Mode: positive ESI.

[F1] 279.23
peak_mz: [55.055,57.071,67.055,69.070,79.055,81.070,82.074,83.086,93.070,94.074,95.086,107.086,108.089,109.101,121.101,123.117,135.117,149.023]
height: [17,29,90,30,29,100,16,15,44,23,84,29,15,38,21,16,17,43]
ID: Small ions: 135.117 C10H15+, 123.117 C9H15+, 83.086 C6H11+, 79.055 C6H7+, 69.070 C5H9+, 67.055 C5H7+. RT 6.1 min.

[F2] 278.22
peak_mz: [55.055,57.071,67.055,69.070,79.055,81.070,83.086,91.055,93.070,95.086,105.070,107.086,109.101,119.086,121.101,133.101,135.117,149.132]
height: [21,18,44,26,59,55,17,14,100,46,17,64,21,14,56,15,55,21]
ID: Ion formula C18H29O2+; adduct and structure open. Likely class: Fatty Acyls. What was isolated is the M+1 isotope of that ion. RT 6.2 min.

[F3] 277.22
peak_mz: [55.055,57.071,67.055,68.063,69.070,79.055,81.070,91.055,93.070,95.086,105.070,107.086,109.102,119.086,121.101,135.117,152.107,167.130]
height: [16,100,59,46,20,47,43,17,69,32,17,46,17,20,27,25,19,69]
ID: Small ions: 69.070 C5H9+, 67.055 C5H7+. RT 6.1 min.

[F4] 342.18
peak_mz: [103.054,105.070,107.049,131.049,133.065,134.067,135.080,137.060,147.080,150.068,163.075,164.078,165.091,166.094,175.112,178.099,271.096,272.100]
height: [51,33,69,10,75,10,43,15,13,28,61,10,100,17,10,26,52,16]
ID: Small ions: 135.080 C9H11O+, 107.049 C7H7O+, 105.070 C8H9+, 103.054 C8H7+. RT 6.3 min.

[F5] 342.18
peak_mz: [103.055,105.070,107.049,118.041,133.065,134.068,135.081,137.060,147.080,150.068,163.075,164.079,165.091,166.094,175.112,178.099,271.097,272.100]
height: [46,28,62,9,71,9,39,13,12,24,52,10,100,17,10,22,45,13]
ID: Small ions: 135.081 C9H11O+, 107.049 C7H7O+, 105.070 C8H9+, 103.055 C8H7+. RT 6.3 min.

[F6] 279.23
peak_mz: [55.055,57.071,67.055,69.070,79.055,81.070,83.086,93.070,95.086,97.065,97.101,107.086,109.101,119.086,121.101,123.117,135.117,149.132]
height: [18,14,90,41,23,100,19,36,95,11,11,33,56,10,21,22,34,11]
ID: Small ions: 135.117 C10H15+, 123.117 C9H15+, 97.101 C7H13+, 83.086 C6H11+, 79.055 C6H7+, 69.070 C5H9+, 67.055 C5H7+, 57.071 C4H9+. RT 6.2 min.

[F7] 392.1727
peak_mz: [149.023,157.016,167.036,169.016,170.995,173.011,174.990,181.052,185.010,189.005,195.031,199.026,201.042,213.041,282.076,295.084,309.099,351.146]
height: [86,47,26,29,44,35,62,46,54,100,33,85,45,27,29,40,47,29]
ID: Likely metal adduct ion. RT 6.0 min.

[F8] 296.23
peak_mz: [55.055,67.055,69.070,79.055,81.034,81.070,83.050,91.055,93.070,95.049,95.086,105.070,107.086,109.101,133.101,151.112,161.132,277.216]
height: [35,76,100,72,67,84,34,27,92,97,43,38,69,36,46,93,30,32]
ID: A weak lead: FA 18:3;O, C18H30O3, [M+H]+. What was isolated is the M+1 isotope of that ion. RT 6.0 min.

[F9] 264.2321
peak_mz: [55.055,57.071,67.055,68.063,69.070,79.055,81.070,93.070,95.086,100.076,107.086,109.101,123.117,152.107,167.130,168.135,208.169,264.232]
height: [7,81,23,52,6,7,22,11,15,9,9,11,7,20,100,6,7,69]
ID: Small ions: 152.107 C9H14NO+, 109.101 C8H13+, 107.086 C8H11+, 95.086 C7H11+, 93.070 C7H9+, 81.070 C6H9+, 67.055 C5H7+, 57.071 C4H9+. RT 6.0 min.

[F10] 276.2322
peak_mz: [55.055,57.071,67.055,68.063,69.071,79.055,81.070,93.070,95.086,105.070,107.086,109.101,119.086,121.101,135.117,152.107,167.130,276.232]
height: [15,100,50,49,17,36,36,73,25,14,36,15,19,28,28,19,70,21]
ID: Small ions: 152.107 C9H14NO+, 135.117 C10H15+, 107.086 C8H11+, 95.086 C7H11+, 93.070 C7H9+, 81.070 C6H9+, 79.055 C6H7+, 67.055 C5H7+. RT 6.1 min.

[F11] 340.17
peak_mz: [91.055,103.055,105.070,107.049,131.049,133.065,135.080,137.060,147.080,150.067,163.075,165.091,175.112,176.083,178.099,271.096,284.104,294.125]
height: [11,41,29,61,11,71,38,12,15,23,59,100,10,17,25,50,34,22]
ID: Small ions: 135.080 C9H11O+, 107.049 C7H7O+, 105.070 C8H9+, 103.055 C8H7+, 91.055 C7H7+. RT 6.2 min.

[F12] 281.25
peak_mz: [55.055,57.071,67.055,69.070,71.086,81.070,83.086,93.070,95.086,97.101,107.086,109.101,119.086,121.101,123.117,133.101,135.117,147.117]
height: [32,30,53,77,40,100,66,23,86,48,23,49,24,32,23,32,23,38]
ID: Small ions: 81.070 C6H9+, 71.086 C5H11+, 69.070 C5H9+, 67.055 C5H7+, 57.071 C4H9+, 55.055 C4H7+. RT 6.1 min.

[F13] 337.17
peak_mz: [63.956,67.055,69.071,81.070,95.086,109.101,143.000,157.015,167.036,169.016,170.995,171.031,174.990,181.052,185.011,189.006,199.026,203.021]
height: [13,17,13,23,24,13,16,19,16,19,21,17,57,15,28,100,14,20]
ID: Probably not a sample metabolite as such: nickel adduct ion, NiC15H35O2S+. RT 6.1 min.

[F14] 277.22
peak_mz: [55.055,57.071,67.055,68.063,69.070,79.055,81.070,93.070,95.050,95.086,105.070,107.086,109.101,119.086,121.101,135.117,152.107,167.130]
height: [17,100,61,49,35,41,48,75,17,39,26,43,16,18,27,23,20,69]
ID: Small ions: 69.070 C5H9+, 67.055 C5H7+. RT 6.0 min.

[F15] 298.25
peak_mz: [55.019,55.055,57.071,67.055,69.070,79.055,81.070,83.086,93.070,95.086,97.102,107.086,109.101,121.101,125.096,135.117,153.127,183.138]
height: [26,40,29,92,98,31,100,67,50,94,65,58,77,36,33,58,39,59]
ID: Small ions: 109.101 C8H13+, 107.086 C8H11+, 97.102 C7H13+, 95.086 C7H11+, 83.086 C6H11+, 81.070 C6H9+, 69.070 C5H9+, 67.055 C5H7+. RT 6.3 min.

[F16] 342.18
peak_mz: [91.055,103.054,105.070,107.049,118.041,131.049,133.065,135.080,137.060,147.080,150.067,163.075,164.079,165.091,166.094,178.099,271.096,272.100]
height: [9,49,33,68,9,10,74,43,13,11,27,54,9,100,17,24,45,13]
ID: Small ions: 147.080 C10H11O+, 135.080 C9H11O+, 107.049 C7H7O+, 105.070 C8H9+, 103.054 C8H7+, 91.055 C7H7+. RT 6.2 min.

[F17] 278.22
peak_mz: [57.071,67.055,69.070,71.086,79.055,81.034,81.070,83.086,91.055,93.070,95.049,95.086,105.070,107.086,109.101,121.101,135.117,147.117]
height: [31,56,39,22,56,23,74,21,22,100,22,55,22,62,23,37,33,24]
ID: Tentative composition C18H29O2+. What was isolated is the M+1 isotope of that ion. RT 6.1 min.

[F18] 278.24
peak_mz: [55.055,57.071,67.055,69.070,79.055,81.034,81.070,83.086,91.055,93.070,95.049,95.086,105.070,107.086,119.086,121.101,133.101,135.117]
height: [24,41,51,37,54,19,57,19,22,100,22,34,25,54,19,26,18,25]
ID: Small ions: 69.070 C5H9+, 67.055 C5H7+, 57.071 C4H9+, 55.055 C4H7+. RT 6.1 min.

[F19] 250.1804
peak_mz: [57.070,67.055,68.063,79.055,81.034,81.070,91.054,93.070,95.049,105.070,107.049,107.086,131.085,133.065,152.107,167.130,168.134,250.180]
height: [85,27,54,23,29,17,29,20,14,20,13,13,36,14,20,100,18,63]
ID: Small ions: 131.085 C10H11+, 105.070 C8H9+, 93.070 C7H9+, 91.054 C7H7+, 81.034 C5H5O+, 79.055 C6H7+, 67.055 C5H7+, 57.070 C4H9+. RT 6.0 min.

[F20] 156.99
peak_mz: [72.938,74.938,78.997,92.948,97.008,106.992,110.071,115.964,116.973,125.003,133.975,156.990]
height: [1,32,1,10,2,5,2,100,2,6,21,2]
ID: Likely inorganic or metal-containing ion. RT 6.1 min.

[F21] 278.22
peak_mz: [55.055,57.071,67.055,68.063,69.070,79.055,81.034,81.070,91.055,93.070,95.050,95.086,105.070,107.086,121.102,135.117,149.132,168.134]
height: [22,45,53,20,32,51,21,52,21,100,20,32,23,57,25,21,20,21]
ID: Ion formula C18H29O2+; adduct and structure open. Likely class: Fatty Acyls. What was isolated is the M+1 isotope of that ion. RT 6.1 min.

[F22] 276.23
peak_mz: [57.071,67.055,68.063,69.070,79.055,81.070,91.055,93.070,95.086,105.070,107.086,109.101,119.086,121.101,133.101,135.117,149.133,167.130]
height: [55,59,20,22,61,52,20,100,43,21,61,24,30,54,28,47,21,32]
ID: Small ions: 109.101 C8H13+, 95.086 C7H11+, 81.070 C6H9+, 69.070 C5H9+, 67.055 C5H7+, 57.071 C4H9+. RT 6.2 min.

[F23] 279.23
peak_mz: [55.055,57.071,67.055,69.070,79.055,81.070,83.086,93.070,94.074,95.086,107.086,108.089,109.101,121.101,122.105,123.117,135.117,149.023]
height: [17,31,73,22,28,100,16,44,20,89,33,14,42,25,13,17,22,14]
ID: Small ions: 135.117 C10H15+, 123.117 C9H15+, 83.086 C6H11+, 79.055 C6H7+, 69.070 C5H9+, 67.055 C5H7+, 57.071 C4H9+, 55.055 C4H7+. RT 6.2 min.

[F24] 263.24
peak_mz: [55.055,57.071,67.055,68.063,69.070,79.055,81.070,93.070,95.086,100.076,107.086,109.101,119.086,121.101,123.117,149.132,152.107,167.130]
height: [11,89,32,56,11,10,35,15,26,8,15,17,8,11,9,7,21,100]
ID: Small ions: 57.071 C4H9+, 55.055 C4H7+. RT 6.1 min.

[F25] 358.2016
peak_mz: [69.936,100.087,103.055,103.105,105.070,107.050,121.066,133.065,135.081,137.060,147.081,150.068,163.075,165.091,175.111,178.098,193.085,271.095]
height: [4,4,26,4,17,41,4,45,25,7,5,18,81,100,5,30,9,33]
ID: Small ions: 137.060 C8H9O2+, 135.081 C9H11O+, 107.050 C7H7O+, 105.070 C8H9+, 103.055 C8H7+. RT 6.2 min.

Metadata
Species: Euphorbiaceae
Instrument: Q-Exactive Plus
Study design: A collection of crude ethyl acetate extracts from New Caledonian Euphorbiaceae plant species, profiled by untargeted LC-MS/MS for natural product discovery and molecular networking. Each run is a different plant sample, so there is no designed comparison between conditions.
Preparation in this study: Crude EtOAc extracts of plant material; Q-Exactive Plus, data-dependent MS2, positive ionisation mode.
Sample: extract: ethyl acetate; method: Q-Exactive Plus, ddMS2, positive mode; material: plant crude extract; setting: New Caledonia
Title: New Caledonian Euphorbiaceae part1
MassIVE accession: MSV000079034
